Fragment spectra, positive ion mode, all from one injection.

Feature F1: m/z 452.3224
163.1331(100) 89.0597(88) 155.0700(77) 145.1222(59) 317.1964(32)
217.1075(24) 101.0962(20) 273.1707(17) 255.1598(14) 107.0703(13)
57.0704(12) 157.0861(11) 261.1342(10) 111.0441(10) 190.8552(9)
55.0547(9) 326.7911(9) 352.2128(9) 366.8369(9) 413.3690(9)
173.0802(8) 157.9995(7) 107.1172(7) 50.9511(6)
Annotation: [M+NH4]+ of C22H42O8; best candidate, uncertain: Bis[2-(2-butoxyethoxy)ethyl] hexandioate, CCCCOCCOCCOC(=O)CCCCC(=O)OCCOCCOCCCC. Elutes at 387 s.
Assigned peaks: 55.0547 = C4H7+; 57.0704 = C4H9+; 89.0597 = C4H9O2+; 101.0962 = C6H13O+; 107.0703 = C4H11O3+; 111.0441 = C6H7O2+; 145.1222 = C8H17O2+; 155.0700 = C8H11O3+; 157.0861 = C8H13O3+; 163.1331 = C8H19O3+; 173.0802 = C8H13O4+; 217.1075 = C10H17O5+
Chance of each structure for C22H42O8 [M+NH4]+: Bis[2-(2-butoxyethoxy)ethyl] hexandioate, CCCCOCCOCCOC(=O)CCCCC(=O)OCCOCCOCCCC 0.70; bis[2-(2-butoxyethoxy)ethyl] 2-propylpropanedioate, CCCCOCCOCCOC(=O)C(CCC)C(=O)OCCOCCOCCCC 0.03; none of these 0.27

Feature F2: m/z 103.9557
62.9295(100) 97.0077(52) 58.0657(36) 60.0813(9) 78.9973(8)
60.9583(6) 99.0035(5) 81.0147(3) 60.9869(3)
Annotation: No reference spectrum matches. No confident formula. Elutes at 404 s.

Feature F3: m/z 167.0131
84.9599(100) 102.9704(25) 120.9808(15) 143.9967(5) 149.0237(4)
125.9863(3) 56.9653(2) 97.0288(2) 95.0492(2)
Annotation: Reads as inorganic or metal-containing ion. Elutes at 414 s.

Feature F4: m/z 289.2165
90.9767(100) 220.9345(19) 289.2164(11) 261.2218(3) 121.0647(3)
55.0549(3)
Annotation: Composition C19H29O2+; not identified further. This scan alone may not settle the call. Much of the strong signal is not assigned to this ion. Elutes at 370 s.

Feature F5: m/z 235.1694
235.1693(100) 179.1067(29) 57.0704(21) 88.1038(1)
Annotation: [M+H]+ of C15H22O2; a weak lead is 3,5-Ditert-butyl-4-hydroxybenzaldehyde, CC(C)(C)c1cc(C=O)cc(C(C)(C)C)c1O or something close to it. Elutes at 380 s.
Assigned peaks: 57.0704 = C4H9+; 179.1067 = C11H15O2+ (C4H8 lost); 235.1693 = C15H23O2+ (precursor)
Chance of each structure for C15H22O2 [M+H]+: 3,5-Ditert-butyl-4-hydroxybenzaldehyde, CC(C)(C)c1cc(C=O)cc(C(C)(C)C)c1O 0.48; 3,5-Di-tert-butylsalicylaldehyde, CC(C)(C)c1cc(C=O)c(O)c(C(C)(C)C)c1 0.13; [2,6-di(butan-2-yl)phenyl] formate, CCC(C)c1cccc(C(C)CC)c1OC=O 0.04; none of these 0.35

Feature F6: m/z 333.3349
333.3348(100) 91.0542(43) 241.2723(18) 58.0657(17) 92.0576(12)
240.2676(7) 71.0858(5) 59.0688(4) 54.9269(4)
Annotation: [M]+ of C23H42N; a weak lead is Benzyl-dimethyl-tetradecylammonium, CCCCCCCCCCCCCC[N+](C)(C)Cc1ccccc1 or something close to it. The selected precursor is its M+1 isotope peak. Elutes at 426 s.

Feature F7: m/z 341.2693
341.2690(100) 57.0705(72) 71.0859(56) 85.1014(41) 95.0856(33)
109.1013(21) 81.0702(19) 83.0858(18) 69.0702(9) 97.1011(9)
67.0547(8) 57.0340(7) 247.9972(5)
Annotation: Ion formula probably C20H37O4+. This scan alone may not settle the call. Elutes at 397 s.
Assigned peaks: 57.0340 = C3H5O+; 57.0705 = C4H9+; 67.0547 = C5H7+; 69.0702 = C5H9+; 71.0859 = C5H11+; 81.0702 = C6H9+; 83.0858 = C6H11+; 85.1014 = C6H13+; 95.0856 = C7H11+; 97.1011 = C7H13+; 109.1013 = C8H13+; 341.2690 = C20H37O4+ (precursor)

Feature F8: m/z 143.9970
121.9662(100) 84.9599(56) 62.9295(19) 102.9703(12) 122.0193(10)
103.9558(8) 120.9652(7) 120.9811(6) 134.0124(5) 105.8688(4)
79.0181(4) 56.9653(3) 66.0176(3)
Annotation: Reads as inorganic or metal-containing ion. Elutes at 388 s.

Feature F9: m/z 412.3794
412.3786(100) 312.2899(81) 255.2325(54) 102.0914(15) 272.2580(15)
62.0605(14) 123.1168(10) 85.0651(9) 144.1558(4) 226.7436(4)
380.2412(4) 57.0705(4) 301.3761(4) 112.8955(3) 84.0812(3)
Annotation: C25H50NO3+; most likely C25H49NO3 as [M+H]+. No structure assigned. Class: Fatty Acyls. Elutes at 391 s.
Assigned peaks: 57.0705 = C4H9+; 62.0605 = C2H8NO+; 84.0812 = C5H10N+; 85.0651 = C5H9O+; 102.0914 = C5H12NO+; 123.1168 = C9H15+; 255.2325 = C16H31O2+; 272.2580 = C16H34NO2+; 312.2899 = C19H38NO2+; 412.3786 = C25H50NO3+ (precursor)
Chance of each structure for C25H49NO3 [M+H]+: CCCCCCCCCCCCCC(=O)OCCN1C(C)(C)CC(O)CC1(C)C (in silico) 0.18; none of these 0.82

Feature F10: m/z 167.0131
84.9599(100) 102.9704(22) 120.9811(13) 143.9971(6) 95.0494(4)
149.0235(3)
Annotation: Reads as inorganic or metal-containing ion. Elutes at 390 s.

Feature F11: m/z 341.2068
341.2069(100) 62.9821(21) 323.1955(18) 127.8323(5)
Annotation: Ion formula probably C17H29N2O5+. This scan alone may not settle the call. Elutes at 380 s.

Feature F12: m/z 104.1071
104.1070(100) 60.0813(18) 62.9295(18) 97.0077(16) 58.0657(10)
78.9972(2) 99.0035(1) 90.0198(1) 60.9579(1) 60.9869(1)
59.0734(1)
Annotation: Likely Choline, C[N+](C)(C)CCO or a close isomer (C5H14NO, [M]+). Elutes at 387 s.

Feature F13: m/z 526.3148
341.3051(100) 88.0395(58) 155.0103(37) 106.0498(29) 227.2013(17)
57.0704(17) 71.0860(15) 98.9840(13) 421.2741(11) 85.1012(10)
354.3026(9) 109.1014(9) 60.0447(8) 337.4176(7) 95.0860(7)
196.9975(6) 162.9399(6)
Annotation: A weak lead: LPS 18:0, C24H48NO9P, [M+H]+. Elutes at 404 s.
Assigned peaks: 57.0704 = C4H9+; 60.0447 = C2H6NO+; 71.0860 = C5H11+; 85.1012 = C6H13+; 88.0395 = C3H6NO2+; 95.0860 = C7H11+; 98.9840 = H4O4P+; 106.0498 = C3H8NO3+; 109.1014 = C8H13+; 155.0103 = C3H8O5P+; 227.2013 = C14H27O2+; 341.3051 = C21H41O3+

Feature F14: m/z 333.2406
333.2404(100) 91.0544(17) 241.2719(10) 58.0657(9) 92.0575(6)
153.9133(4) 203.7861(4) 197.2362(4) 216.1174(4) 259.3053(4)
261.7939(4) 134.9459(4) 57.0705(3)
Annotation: Ion formula probably C19H34NaO3+. This scan alone may not settle the call. Elutes at 423 s.

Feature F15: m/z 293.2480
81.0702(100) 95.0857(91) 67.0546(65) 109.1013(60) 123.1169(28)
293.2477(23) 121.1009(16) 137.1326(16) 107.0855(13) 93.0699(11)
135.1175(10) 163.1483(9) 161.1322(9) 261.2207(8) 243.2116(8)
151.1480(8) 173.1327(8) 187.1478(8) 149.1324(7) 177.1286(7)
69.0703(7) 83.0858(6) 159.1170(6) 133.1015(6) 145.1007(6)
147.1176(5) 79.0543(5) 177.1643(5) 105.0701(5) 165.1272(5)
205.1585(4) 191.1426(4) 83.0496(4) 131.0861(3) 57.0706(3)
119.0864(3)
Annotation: A weak lead: FA 18:3 methyl ester, C19H32O2, [M+H]+. Elutes at 423 s.
Assigned peaks: 67.0546 = C5H7+; 69.0703 = C5H9+; 79.0543 = C6H7+; 81.0702 = C6H9+; 83.0858 = C6H11+; 93.0699 = C7H9+; 95.0857 = C7H11+; 105.0701 = C8H9+; 107.0855 = C8H11+; 109.1013 = C8H13+; 121.1009 = C9H13+; 123.1169 = C9H15+; 133.1015 = C10H13+; 135.1175 = C10H15+; 137.1326 = C10H17+; 145.1007 = C11H13+; 147.1176 = C11H15+; 149.1324 = C11H17+; 151.1480 = C11H19+; 159.1170 = C12H15+; 161.1322 = C12H17+; 163.1483 = C12H19+; 165.1272 = C11H17O+; 177.1643 = C13H21+; 205.1585 = C14H21O+ (C5H12O lost); 243.2116 = C18H27+ (CH6O2 lost); 261.2207 = C18H29O+ (CH4O lost); 293.2477 = C19H33O2+ (precursor)

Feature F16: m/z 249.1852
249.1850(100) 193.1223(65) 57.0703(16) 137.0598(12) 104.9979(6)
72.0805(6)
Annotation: Likely 3',5'-Bis(tert-butyl)-4'-hydroxyacetophenone, CC(=O)c1cc(C(C)(C)C)c(O)c(C(C)(C)C)c1 (C16H24O2, [M+H]+). Elutes at 383 s.
Assigned peaks: 57.0703 = C4H9+ (*C(C)(C)C); 137.0598 = C8H9O2+; 193.1223 = C12H17O2+ (*c1cc(C(C)=O)cc(C(C)(C)C)c1O); 249.1850 = C16H25O2+ (precursor)
Chance of each structure for C16H24O2 [M+H]+: 3',5'-Bis(tert-butyl)-4'-hydroxyacetophenone, CC(=O)c1cc(C(C)(C)C)c(O)c(C(C)(C)C)c1 0.76; 1-(3,5-ditert-butyl-2-hydroxyphenyl)ethanone, CC(=O)c1cc(C(C)(C)C)cc(C(C)(C)C)c1O 0.03; 7-tert-butyl-2,2,8-trimethyl-3,4-dihydrochromen-6-ol, Cc1c2c(cc(O)c1C(C)(C)C)CCC(C)(C)O2 0.03; none of these 0.18

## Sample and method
Source given for the study: environmental samples
Acquired on: Q Exactive
Preparation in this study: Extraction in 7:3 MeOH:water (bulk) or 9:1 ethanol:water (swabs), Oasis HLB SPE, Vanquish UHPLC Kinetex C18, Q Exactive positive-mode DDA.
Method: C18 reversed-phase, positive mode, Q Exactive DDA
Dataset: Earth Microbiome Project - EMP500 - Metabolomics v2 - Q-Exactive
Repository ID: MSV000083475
